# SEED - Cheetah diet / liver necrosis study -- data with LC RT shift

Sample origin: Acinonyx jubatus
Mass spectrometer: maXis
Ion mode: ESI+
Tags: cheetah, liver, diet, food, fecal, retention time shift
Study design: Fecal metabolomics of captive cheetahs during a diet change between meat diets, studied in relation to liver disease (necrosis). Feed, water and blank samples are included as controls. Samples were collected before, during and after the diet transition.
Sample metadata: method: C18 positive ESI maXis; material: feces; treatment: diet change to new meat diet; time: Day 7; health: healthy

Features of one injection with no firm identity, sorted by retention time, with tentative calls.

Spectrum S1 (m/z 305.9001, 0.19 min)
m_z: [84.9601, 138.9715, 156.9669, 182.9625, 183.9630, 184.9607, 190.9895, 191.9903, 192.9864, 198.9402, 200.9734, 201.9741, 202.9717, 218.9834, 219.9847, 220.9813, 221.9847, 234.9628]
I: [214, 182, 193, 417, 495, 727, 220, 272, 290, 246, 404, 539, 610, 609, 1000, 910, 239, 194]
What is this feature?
Likely inorganic or metal-containing ion.

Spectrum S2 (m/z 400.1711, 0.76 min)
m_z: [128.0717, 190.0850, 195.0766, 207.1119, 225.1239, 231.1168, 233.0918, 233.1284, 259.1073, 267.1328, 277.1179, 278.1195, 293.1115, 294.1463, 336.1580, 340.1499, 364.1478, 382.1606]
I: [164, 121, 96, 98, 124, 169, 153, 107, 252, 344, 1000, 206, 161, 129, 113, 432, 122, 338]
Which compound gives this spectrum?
Mass differences fit H2O to 382.1606, C2H4O2 to 340.1499.

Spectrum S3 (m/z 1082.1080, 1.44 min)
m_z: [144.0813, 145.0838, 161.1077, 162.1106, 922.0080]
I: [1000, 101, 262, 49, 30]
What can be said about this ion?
Low-mass fragments fit 161.1077 C10H13N2+, 144.0813 C10H10N+.

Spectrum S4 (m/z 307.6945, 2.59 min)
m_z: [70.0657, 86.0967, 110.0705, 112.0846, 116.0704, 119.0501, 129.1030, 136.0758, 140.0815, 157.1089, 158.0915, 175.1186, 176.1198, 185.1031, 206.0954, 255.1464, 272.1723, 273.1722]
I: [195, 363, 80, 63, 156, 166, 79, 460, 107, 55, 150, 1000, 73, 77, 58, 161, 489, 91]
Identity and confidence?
Low-mass fragments fit 86.0967 C5H12N+, 70.0657 C4H8N+. Commonly read as 86.0967 (leucine or isoleucine immonium), 70.0657 (proline immonium), though other structures fit.

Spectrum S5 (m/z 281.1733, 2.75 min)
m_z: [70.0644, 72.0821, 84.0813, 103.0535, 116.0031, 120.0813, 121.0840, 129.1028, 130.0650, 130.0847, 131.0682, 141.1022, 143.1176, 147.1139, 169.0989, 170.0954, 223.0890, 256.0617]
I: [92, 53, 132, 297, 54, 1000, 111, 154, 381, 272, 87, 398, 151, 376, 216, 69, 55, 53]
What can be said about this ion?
Low-mass fragments fit 130.0650 C9H8N+, 129.1028 C6H13N2O+, 120.0813 C8H10N+, 84.0813 C5H10N+. Commonly read as 130.0650 (indole methylene), 120.0813 (phenylalanine immonium), though other structures fit.

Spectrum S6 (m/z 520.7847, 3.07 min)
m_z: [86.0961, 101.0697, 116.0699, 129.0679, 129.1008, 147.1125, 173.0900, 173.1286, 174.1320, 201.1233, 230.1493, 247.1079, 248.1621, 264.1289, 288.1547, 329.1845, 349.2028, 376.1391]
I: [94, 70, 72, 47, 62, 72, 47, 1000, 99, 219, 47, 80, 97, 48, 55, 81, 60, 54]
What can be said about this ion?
Low-mass fragments fit 173.1286 C8H17N2O2+, 147.1125 C6H15N2O2+, 86.0961 C5H12N+.

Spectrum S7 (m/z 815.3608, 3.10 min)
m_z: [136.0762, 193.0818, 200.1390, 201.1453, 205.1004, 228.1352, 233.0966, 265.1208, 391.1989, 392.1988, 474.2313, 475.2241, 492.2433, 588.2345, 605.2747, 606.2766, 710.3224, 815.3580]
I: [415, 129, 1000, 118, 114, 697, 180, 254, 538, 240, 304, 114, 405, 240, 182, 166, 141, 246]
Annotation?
Ion formula probably C42H51N6O11+.
Peaks: 815.3580: precursor; 710.3224: C39H44N5O8+; 588.2345: C32H34N3O8+; 391.1989: C19H27N4O5+; 265.1208: C14H13N6+; 233.0966: C17H13O+; 228.1352: C10H18N3O3+; 200.1390: C9H18N3O2+; 193.0818: C6H13N2O5+; 136.0762: C8H10NO+

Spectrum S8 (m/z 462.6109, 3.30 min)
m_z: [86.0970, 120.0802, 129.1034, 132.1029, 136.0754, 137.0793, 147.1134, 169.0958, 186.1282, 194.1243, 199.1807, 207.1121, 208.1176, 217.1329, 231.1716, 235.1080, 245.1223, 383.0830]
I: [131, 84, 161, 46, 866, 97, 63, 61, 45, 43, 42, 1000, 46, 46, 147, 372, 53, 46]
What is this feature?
Low-mass fragments fit 147.1134 C6H15N2O2+, 86.0970 C5H12N+.

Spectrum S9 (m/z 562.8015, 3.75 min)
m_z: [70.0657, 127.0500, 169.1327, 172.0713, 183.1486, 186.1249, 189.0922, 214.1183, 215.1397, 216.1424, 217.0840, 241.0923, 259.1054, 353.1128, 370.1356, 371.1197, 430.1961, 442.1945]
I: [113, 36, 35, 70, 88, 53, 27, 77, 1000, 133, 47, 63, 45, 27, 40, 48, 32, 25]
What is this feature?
Low-mass fragments fit 172.0713 C6H10N3O3+, 70.0657 C4H8N+.

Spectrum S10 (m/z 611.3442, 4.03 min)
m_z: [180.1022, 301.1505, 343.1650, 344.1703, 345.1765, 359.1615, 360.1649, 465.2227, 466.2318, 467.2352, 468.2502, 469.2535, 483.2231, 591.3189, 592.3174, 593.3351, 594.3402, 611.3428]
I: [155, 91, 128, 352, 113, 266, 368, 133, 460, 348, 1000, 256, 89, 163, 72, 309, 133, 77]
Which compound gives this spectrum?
C33H47N4O7+; most likely C33H46N4O7 as [M+H]+. No structure assigned. Likely class: Tetrapyrroles and derivatives.
Candidates for C33H46N4O7 [M+H]+, with the chance of each: 15% CCC1C(C=C2NC(Cc3[nH]c(CC4NC(=O)C(C(C)O)=C4C)c(C)c3CCC(=O)O)=C(CCC(=O)O)C2C)NC(=O)C1C; 10% CC=C1C(O)NC(Cc2[nH]c(C=c3[nH]c(=C(O)C4NC(=O)C(C)C4CC)c(C)c3CCC(=O)O)c(CCC(=O)O)c2C)C1C; 3% CCC1=C(C)C(Cc2[nH]c(Cc3[nH]c(CC4NC(O)C(C)C4CC)c(C)c3CCC(=O)O)c(CCC(=O)O)c2CO)=NC1=O; 72% not listed
Peaks: 611.3428: precursor; 593.3351: C33H45N4O6+; 483.2231: C25H31N4O6+; 468.2502: C26H34N3O5+; 467.2352: C30H31N2O3+; 360.1649: C14H24N4O7+•; 359.1615: C19H23N2O5+; 344.1703: C16H26NO7+; 343.1650: C19H23N2O4+; 301.1505: C12H21N4O5+; 180.1022: C10H14NO2+

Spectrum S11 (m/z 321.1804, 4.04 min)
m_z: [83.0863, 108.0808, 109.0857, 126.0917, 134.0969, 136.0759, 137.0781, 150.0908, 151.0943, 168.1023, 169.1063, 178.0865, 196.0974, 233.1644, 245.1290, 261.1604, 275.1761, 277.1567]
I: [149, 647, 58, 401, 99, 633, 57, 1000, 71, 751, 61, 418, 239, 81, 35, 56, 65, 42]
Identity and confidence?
C17H25N2O4+; most likely C17H24N2O4 as [M+H]+. No structure assigned.
Peaks: 275.1761: C16H23N2O2+; 261.1604: C15H21N2O2+; 233.1644: C14H21N2O+; 196.0974: C10H14NO3+; 178.0865: C10H12NO2+; 168.1023: C9H14NO2+; 150.0908: C9H12NO+; 136.0759: C8H10NO+; 134.0969: C9H12N+; 126.0917: C7H12NO+; 108.0808: C7H10N+; 83.0863: C6H11+

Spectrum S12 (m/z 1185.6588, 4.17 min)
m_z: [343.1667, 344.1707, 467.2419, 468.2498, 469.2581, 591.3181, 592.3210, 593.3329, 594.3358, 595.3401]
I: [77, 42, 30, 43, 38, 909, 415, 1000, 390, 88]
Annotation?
Composition C66H89N8O12+; not identified further. Another ion of the same compound would help confirm this. Some main peaks are unassigned, so the spectrum may be mixed.

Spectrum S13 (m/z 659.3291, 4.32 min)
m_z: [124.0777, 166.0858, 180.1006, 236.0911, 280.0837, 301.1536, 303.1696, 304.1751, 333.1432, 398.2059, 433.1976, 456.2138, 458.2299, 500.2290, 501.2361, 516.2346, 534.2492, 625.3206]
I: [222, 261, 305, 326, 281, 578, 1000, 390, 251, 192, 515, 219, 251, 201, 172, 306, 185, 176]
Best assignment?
Ion formula probably C32H52NO11S+. The selected precursor is its M+1 isotope peak.

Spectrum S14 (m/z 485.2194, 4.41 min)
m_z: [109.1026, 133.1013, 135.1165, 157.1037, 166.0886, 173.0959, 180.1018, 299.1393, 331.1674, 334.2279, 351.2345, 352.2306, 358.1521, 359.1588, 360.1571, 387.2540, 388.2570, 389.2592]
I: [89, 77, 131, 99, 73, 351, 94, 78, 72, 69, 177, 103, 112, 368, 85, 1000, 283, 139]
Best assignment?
Ion formula probably C24H37O8S+.
Peaks: 387.2540: C24H35O4+; 351.2345: C21H35O2S+; 173.0959: C12H13O+; 135.1165: C10H15+; 133.1013: C10H13+

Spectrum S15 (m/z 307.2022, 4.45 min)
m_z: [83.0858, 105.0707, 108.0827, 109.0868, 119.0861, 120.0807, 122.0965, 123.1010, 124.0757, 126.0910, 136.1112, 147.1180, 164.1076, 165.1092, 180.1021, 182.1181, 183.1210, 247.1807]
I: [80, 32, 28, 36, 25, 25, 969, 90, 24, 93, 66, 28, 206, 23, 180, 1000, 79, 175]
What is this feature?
Ion formula probably C17H27N2O3+.
Peaks: 247.1807: C15H23N2O+; 182.1181: C10H16NO2+; 180.1021: C10H14NO2+; 164.1076: C10H14NO+; 126.0910: C7H12NO+; 122.0965: C8H12N+; 83.0858: C6H11+

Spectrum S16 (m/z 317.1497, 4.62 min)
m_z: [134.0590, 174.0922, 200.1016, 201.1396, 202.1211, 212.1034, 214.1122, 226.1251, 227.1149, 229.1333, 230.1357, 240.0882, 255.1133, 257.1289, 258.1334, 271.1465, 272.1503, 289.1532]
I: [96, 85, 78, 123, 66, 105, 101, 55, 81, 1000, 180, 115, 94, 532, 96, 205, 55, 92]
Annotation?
C17H21N2O4+; most likely C17H20N2O4 as [M+H]+. No structure assigned. A better scan would help confirm this.
Candidates for C17H20N2O4 [M+H]+, with the chance of each: 11% Cc1c(C=O)[nH]c(Cc2[nH]c(C=O)c(C)c2CCC(=O)O)c1C (in silico); 89% not listed
Peaks: 257.1289: C15H17N2O2+; 255.1133: C15H15N2O2+; 229.1333: C14H17N2O+; 201.1396: C13H17N2+; 174.0922: C11H12NO+

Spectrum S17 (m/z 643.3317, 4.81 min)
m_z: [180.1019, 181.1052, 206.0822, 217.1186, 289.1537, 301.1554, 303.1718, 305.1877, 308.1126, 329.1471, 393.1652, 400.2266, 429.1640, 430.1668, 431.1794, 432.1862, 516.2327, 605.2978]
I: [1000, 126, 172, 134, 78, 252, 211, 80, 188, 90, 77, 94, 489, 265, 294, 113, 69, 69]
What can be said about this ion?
Ion formula probably C28H47N6O11+. This spectrum alone may not be enough to confirm it.
Peaks: 432.1862: C19H30NO10+; 329.1471: C13H21N4O6+; 308.1126: C15H18NO6+; 305.1877: C17H25N2O3+; 303.1718: C17H23N2O3+; 301.1554: C17H21N2O3+; 217.1186: C9H17N2O4+; 206.0822: C11H12NO3+; 180.1019: C10H14NO2+

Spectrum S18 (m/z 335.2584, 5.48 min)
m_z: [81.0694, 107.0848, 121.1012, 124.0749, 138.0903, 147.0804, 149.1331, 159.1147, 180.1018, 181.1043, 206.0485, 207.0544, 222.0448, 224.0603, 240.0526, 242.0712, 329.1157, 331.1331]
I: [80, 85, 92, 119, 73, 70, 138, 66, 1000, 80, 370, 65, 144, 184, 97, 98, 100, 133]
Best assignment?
Ion formula probably C21H35O3+. Some main peaks are unassigned, so the spectrum may be mixed.

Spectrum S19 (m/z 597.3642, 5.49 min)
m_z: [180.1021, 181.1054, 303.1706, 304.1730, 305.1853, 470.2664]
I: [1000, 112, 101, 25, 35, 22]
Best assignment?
[M+H]+ of C33H48N4O6, probably Stercobilinogen, CCC1C(=O)NC(Cc2[nH]c(Cc3[nH]c(CC4NC(=O)C(C)C4CC)c(C)c3CCC(=O)O)c(CCC(=O)O)c2C)C1C. Likely class: Tetrapyrroles and derivatives.
Candidates for C33H48N4O6 [M+H]+, with the chance of each: 70% Stercobilinogen, CCC1C(=O)NC(Cc2[nH]c(Cc3[nH]c(CC4NC(=O)C(C)C4CC)c(C)c3CCC(=O)O)c(CCC(=O)O)c2C)C1C; 30% not listed
Peaks: 303.1706: C17H23N2O3+; 180.1021: C10H14NO2+

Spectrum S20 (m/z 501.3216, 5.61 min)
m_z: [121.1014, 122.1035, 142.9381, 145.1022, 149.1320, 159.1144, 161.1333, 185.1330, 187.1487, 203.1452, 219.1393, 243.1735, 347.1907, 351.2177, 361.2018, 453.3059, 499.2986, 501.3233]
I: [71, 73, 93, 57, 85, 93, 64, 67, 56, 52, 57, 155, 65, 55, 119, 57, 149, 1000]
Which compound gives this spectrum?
Ion formula probably C30H45O6+.

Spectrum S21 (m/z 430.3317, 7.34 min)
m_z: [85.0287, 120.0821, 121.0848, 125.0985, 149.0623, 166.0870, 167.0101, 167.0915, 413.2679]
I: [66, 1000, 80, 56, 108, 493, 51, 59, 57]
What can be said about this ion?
Composition C27H44NO3+; not identified further. Another ion of the same compound would help confirm this.

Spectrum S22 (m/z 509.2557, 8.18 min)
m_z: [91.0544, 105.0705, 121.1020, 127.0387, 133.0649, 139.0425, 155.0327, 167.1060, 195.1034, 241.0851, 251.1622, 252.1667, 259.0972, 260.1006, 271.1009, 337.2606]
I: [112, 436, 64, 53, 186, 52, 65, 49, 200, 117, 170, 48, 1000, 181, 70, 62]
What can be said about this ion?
Low-mass fragments fit 121.1020 C9H13+, 105.0705 C8H9+, 91.0544 C7H7+.

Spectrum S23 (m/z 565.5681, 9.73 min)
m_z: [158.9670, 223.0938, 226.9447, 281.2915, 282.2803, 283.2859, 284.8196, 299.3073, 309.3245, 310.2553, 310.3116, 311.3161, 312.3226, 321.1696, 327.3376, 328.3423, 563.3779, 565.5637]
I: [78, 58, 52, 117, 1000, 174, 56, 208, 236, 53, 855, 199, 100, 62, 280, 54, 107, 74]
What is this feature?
Ion formula probably C36H73N2O2+. This spectrum alone may not be enough to confirm it.
Candidates for C36H72N2O2 [M+H]+, with the chance of each: 11% N-[2-(hexadecanoylamino)ethyl]octadecanamide, CCCCCCCCCCCCCCCCCC(=O)NCCNC(=O)CCCCCCCCCCCCCCC; 5% CCCCCCCCCCCCCCCC(=O)NCCN(CC)C(=O)CCCCCCCCCCCCCCC (in silico); 84% not listed
Peaks: 565.5637: precursor; 327.3376: C20H43N2O+; 310.3116: C20H40NO+; 299.3073: C18H39N2O+; 282.2803: C18H36NO+
